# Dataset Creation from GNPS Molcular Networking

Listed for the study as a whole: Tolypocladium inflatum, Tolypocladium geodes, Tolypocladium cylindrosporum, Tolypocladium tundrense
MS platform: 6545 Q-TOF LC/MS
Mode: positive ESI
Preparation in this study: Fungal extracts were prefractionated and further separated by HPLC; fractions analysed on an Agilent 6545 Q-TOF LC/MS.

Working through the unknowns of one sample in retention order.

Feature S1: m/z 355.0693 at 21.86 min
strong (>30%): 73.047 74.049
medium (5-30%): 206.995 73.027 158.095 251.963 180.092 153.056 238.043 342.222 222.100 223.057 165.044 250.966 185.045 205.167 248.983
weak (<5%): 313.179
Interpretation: Reads as siloxane background ion. A better scan would help confirm this. Confidence 0.93.

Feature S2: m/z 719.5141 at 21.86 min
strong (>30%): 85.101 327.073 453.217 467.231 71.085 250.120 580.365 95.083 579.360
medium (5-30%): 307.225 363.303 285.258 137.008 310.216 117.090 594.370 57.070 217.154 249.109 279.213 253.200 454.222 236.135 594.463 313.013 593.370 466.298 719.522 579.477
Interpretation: Fragments with one fitting formula: 85.101 C6H13+, 71.085 C5H11+, 57.070 C4H9+. No confident formula. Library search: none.

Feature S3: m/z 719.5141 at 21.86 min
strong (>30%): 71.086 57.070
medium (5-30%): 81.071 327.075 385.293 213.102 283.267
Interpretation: Fragments with one fitting formula: 71.086 C5H11+, 57.070 C4H9+. No confident formula. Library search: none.

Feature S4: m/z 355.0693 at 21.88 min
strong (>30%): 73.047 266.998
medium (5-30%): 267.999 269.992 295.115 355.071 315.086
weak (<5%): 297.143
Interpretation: Reads as siloxane background ion. Confidence 0.95.

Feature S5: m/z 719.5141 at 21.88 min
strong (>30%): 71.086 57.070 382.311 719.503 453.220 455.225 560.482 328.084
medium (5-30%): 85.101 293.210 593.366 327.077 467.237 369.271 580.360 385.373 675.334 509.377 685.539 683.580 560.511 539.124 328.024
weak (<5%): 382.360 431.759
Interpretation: Fragments with one fitting formula: 85.101 C6H13+, 71.086 C5H11+, 57.070 C4H9+. No confident formula. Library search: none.

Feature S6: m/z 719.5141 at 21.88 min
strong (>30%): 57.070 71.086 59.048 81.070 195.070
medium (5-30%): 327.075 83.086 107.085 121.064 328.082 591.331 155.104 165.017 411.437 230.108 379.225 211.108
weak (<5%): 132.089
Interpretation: Fragments with one fitting formula: 107.085 C8H11+, 83.086 C6H11+, 81.070 C6H9+, 71.086 C5H11+, 59.048 C3H7O+, 57.070 C4H9+. No confident formula. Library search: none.

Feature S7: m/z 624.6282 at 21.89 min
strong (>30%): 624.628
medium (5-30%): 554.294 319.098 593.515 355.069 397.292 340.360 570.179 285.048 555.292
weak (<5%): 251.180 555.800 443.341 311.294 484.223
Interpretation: Ion formula probably C40H82NO3+. A better scan would help confirm this.

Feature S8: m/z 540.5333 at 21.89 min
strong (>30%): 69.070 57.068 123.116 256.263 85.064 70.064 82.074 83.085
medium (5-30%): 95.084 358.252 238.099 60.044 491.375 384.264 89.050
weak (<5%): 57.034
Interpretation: Ion formula probably C34H70NO3+.

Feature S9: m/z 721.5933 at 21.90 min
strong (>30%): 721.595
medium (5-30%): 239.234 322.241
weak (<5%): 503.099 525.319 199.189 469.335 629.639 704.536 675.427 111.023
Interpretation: Ion formula probably C42H82NaO7+. A better scan would help confirm this.

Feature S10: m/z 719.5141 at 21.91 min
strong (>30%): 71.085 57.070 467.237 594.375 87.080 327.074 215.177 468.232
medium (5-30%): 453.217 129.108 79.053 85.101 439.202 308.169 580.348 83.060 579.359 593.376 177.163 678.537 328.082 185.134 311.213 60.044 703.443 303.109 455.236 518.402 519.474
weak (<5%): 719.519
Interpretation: Fragments with one fitting formula: 85.101 C6H13+, 83.060 C4H7N2+, 71.085 C5H11+, 60.044 C2H6NO+, 57.070 C4H9+. No confident formula. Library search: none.

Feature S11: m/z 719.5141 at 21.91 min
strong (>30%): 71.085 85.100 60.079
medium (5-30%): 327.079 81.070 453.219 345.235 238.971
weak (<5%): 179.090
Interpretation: Fragments with one fitting formula: 81.070 C6H9+, 71.085 C5H11+. No confident formula. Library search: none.

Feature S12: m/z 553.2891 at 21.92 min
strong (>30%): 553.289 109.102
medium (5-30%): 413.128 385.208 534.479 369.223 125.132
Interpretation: Fragments with one fitting formula: 125.132 C9H17+, 109.102 C8H13+. No confident formula. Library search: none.

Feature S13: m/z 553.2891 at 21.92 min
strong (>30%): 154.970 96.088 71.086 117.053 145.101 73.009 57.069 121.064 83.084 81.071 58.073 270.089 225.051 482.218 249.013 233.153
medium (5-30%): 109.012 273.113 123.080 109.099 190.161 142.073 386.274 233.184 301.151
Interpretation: Fragments with one fitting formula: 145.101 C11H13+, 81.071 C6H9+, 71.086 C5H11+, 57.069 C4H9+. No confident formula. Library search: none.

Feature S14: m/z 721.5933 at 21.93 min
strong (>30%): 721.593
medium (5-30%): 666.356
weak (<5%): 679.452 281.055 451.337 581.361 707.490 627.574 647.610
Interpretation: Ion formula probably C42H82NaO7+. A better scan would help confirm this.

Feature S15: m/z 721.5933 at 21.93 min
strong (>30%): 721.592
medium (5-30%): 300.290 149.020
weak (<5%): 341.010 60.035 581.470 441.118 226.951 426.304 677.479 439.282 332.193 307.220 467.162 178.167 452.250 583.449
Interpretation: Ion formula probably C42H82NaO7+. A better scan would help confirm this.
